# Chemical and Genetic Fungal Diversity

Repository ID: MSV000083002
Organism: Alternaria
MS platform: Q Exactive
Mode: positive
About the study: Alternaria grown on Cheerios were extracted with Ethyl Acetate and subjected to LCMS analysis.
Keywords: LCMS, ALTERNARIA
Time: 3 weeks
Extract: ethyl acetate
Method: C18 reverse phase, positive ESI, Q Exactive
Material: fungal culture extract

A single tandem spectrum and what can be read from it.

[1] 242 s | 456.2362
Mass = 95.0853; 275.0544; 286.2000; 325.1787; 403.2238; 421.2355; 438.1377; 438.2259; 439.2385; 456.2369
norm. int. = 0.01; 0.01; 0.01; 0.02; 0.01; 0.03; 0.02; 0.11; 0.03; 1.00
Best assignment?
Tentative composition C26H34NO6+. Estimated probability 0.50.
Annotated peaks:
95.0853: C7H11+
275.0544: C14H11O6+
286.2000: C15H28NO4+
325.1787: C21H25O3+
438.2259: C26H32NO5+ (H2O lost)
456.2369: C26H34NO6+ precursor
Possible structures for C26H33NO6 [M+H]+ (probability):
0.26 Erythroskyrin, CC1CC2OC(C=CC=CC=CC=CC=CC(O)=C3C(=O)C(C(C)C)N(C)C3=O)C(O)C2O1
0.08 CCCC=CC=CC(=O)NC=CCC1CC2CC(O)CC(Cc3cccc(O)c3C(=O)O1)O2
0.66 other
